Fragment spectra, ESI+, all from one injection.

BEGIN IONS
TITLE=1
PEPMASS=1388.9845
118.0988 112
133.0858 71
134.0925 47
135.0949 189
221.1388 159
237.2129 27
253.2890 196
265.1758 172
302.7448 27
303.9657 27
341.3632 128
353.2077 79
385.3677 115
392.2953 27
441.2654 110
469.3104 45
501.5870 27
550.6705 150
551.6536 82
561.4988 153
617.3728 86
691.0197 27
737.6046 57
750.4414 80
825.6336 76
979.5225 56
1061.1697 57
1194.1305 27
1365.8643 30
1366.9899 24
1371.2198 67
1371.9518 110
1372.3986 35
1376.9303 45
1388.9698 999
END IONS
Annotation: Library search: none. No confident formula. Mass differences fit NH3 to 1371.9518. Fragments with one fitting formula: 118.0988 C4H12N3O+. RT 489 s.

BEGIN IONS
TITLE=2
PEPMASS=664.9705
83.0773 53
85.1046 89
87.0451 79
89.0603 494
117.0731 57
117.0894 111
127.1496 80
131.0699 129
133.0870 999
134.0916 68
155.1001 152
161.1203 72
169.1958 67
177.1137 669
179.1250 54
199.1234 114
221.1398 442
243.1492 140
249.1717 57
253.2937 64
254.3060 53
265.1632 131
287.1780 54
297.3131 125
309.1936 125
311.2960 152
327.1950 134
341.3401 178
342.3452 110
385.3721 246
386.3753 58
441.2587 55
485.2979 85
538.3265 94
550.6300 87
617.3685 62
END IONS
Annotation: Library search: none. No confident formula. Fragments with one fitting formula: 127.1496 C9H19+, 89.0603 C4H9O2+, 87.0451 C4H7O2+. RT 489 s.

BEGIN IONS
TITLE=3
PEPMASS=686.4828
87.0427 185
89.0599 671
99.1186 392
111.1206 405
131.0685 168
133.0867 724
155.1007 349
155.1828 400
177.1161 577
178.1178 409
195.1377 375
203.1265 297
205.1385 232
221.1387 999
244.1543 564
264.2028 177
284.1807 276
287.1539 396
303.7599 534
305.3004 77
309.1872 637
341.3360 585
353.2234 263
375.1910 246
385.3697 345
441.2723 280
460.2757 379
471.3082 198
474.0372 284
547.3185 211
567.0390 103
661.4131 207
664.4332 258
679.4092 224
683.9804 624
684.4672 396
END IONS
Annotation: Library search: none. No confident formula. Fragments with one fitting formula: 89.0599 C4H9O2+, 87.0427 C4H7O2+. RT 490 s.

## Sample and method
MS platform: maXis
Preparation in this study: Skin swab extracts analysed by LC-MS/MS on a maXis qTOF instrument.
Sample: run type: standard; material: Aveeno body product (lotion)
Data set: skin swabs
MassIVE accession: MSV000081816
